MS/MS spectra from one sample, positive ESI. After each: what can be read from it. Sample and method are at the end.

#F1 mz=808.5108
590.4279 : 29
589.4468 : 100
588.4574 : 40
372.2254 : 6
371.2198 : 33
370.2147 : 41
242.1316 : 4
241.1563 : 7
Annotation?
Ion formula probably C48H69N3NaO6+. What was isolated is the M+2 isotope of that ion. It comes off at 2733 s.

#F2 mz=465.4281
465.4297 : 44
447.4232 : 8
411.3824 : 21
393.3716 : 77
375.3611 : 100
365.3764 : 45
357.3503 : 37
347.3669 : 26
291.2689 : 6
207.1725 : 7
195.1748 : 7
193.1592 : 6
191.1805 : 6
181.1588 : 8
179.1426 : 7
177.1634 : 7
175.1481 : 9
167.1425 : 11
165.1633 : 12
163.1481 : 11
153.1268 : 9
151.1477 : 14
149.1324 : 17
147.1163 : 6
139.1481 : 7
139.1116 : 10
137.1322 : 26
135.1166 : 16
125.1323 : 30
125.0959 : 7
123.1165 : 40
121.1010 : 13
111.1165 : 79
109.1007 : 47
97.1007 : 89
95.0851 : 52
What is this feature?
Ion formula probably C30H57O3+. It comes off at 2705 s.
Fragment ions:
  465.4297 precursor
  411.3824 C26H51O3+ loss of C4H6
  393.3716 C26H49O2+ loss of C4H8O
  375.3611 C26H47O+ loss of C4H10O2
  365.3764 C25H49O+
  347.3669 C25H47+
  291.2689 C20H35O+
  195.1748 C13H23O+
  193.1592 C13H21O+
  181.1588 C12H21O+
  179.1426 C12H19O+
  177.1634 C13H21+
  175.1481 C13H19+
  167.1425 C11H19O+
  165.1633 C12H21+
  163.1481 C12H19+
  153.1268 C10H17O+
  151.1477 C11H19+
  149.1324 C11H17+
  147.1163 C11H15+
  139.1481 C10H19+
  139.1116 C9H15O+
  137.1322 C10H17+
  135.1166 C10H15+
  125.1323 C9H17+
  125.0959 C8H13O+
  123.1165 C9H15+
  121.1010 C9H13+
  111.1165 C8H15+
  109.1007 C8H13+
  97.1007 C7H13+
  95.0851 C7H11+

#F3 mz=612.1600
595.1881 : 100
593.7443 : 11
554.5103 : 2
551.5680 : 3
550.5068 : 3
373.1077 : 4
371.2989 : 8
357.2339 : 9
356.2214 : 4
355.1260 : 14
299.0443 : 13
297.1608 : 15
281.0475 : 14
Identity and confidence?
Reads as siloxane background ion. A better scan would help confirm this. It comes off at 2757 s.

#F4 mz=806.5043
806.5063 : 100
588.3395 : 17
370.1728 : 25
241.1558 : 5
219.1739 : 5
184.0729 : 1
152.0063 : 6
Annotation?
Tentatively CC(C)Cc1cc(Cn2c(=O)n(Cc3cc(CC(C)C)c(O)c(C(C)(C)C)c3)c(=O)n(Cc3cc(CC(C)C)c(O)c(C(C)(C)C)c3)c2=O)cc(C(C)(C)C)c1O or a related isomer (C48H69N3O6, [M+Na]+). Class: Benzene and substituted derivatives. It comes off at 2726 s.
Fragment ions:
  806.5063 precursor
  588.3395 C33H47N3NaO5+
  370.1728 C18H25N3NaO4+
  241.1558 C15H22NaO+
  219.1739 C15H23O+
  152.0063 C3H3N3NaO3+
Ranked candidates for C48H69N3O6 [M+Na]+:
  30% Irganox 3114, CC(C)(C)c1cc(Cn2c(=O)n(Cc3cc(C(C)(C)C)c(O)c(C(C)(C)C)c3)c(=O)n(Cc3cc(C(C)(C)C)c(O)c(C(C)(C)C)c3)c2=O)cc(C(C)(C)C)c1O
  3% CC(C)Cc1cc(Cn2c(=O)n(Cc3cc(CC(C)C)c(O)c(C(C)(C)C)c3)c(=O)n(Cc3cc(CC(C)C)c(O)c(C(C)(C)C)c3)c2=O)cc(C(C)(C)C)c1O
  67% something else

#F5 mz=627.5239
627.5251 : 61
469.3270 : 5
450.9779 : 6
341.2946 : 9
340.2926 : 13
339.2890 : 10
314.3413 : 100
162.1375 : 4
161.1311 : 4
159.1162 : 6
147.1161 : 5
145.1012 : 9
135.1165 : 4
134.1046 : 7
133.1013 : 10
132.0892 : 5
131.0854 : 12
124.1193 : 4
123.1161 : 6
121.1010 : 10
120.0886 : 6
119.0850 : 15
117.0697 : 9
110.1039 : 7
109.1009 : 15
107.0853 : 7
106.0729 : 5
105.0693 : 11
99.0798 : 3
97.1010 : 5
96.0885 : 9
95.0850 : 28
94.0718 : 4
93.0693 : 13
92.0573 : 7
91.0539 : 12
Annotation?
By mass alone: 159.1162 C12H15+, 145.1012 C11H13+, 133.1013 C10H13+, 131.0854 C10H11+, 123.1161 C9H15+, 121.1010 C9H13+, 119.0850 C9H11+, 117.0697 C9H9+, 109.1009 C8H13+, 107.0853 C8H11+, 105.0693 C8H9+, 95.0850 C7H11+, 93.0693 C7H9+, 91.0539 C7H7+. It comes off at 2707 s.

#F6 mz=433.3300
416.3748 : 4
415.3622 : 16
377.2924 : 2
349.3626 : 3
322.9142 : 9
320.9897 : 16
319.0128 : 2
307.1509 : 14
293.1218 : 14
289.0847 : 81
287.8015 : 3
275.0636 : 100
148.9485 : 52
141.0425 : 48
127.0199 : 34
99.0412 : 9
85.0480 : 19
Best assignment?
Ion formula probably C27H45O4+. A better scan would help confirm this. Some main peaks are unassigned, so the spectrum may be mixed. It comes off at 2720 s.

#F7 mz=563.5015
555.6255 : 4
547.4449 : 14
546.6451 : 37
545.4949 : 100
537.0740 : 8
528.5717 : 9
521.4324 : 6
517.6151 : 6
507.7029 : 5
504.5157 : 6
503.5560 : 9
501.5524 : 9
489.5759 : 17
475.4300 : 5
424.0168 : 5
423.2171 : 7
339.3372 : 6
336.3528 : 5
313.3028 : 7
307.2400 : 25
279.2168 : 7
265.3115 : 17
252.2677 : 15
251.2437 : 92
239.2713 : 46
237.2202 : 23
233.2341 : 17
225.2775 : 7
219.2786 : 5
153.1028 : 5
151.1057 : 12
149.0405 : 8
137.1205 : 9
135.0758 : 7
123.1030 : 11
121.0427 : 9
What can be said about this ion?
Ion formula probably C36H67O4+. It comes off at 2756 s.

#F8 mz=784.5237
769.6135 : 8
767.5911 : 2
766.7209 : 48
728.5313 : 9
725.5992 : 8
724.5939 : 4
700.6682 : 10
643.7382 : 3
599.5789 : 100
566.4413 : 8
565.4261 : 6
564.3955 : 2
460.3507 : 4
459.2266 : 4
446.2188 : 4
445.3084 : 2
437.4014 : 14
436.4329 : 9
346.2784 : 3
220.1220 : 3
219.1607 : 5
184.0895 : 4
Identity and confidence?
Ion formula probably C48H70N3O6+. Another ion of the same compound would help confirm this. Some main peaks are unassigned, so the spectrum may be mixed. It comes off at 2732 s.

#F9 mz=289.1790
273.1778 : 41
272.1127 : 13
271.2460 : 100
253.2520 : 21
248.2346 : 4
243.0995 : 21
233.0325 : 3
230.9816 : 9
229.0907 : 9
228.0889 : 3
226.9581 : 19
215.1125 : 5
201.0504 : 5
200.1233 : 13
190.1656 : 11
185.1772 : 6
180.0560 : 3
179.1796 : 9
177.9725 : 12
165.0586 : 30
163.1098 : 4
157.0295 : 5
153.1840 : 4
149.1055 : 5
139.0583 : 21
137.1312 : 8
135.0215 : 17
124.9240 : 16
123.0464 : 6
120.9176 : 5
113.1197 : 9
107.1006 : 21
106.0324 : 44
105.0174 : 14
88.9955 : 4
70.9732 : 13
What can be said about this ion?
Ion formula C18H25O3+; adduct and structure open. A better scan would help confirm this. Some main peaks are unassigned, so the spectrum may be mixed. It comes off at 2710 s.

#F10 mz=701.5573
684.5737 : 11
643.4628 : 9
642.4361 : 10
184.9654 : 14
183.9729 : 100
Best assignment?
Ion formula probably C39H78N2O6P+. A better scan would help confirm this. Some main peaks are unassigned, so the spectrum may be mixed. It comes off at 2752 s.

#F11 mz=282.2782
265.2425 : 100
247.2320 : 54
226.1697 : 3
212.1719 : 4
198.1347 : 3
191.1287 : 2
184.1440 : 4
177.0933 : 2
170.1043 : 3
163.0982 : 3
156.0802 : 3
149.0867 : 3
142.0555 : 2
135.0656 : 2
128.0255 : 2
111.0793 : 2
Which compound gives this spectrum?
Ion formula probably C18H36NO+. A better scan would help confirm this. It comes off at 2717 s.

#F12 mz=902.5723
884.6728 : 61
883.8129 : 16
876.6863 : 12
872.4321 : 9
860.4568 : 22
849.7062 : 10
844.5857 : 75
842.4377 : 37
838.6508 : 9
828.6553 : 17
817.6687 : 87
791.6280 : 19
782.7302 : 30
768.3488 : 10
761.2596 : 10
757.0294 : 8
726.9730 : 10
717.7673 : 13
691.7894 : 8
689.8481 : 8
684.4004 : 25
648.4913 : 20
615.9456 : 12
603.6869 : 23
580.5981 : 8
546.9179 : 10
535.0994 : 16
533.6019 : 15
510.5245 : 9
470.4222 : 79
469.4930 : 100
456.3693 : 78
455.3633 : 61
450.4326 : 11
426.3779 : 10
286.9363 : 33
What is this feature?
Ion formula probably C47H85NO13P+. A better scan would help confirm this. It comes off at 2741 s.

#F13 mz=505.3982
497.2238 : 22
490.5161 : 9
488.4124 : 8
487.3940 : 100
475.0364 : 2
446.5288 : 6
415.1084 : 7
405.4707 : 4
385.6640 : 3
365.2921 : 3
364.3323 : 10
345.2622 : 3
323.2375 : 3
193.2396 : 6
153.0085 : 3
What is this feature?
Ion formula probably C30H53N2O4+. A better scan would help confirm this. It comes off at 2737 s.

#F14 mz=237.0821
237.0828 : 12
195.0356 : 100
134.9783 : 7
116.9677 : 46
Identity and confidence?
Likely calcium adduct ion: CaC8H21O3S+. It comes off at 2757 s.

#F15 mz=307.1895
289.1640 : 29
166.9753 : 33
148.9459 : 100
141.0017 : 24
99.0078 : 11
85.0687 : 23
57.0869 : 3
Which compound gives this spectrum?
Ion formula probably C18H27O4+. A better scan would help confirm this. Some main peaks are unassigned, so the spectrum may be mixed. It comes off at 2765 s.

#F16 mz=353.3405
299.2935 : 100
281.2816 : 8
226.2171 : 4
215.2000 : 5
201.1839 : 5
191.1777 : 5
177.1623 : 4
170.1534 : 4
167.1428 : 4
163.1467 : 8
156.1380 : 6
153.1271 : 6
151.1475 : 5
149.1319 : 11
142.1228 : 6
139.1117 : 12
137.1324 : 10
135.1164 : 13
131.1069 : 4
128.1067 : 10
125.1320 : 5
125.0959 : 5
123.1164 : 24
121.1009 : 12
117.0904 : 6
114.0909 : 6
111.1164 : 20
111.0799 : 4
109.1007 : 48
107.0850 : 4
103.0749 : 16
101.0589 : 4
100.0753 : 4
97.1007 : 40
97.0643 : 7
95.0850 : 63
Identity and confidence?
Ion formula probably C23H45O2+. It comes off at 2713 s.
Fragment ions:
  299.2935 C19H39O2+ loss of C4H6
  215.2000 C13H27O2+
  201.1839 C12H25O2+
  167.1428 C11H19O+
  153.1271 C10H17O+
  151.1475 C11H19+
  149.1319 C11H17+
  139.1117 C9H15O+
  137.1324 C10H17+
  135.1164 C10H15+
  125.1320 C9H17+
  125.0959 C8H13O+
  123.1164 C9H15+
  121.1009 C9H13+
  117.0904 C6H13O2+
  111.1164 C8H15+
  111.0799 C7H11O+
  109.1007 C8H13+
  107.0850 C8H11+
  103.0749 C5H11O2+
  97.1007 C7H13+
  97.0643 C6H9O+
  95.0850 C7H11+

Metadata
Organism: Homo sapiens
Instrument: LTQ Orbitrap Velos
Preparation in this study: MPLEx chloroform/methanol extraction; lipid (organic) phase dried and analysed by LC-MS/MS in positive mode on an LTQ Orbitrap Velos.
Run details: treatment: MERS-CoV delta16 mutant infection; material: Calu-3 2B4 cells; time: 12 hours; method: lipidomics, positive mode
Study: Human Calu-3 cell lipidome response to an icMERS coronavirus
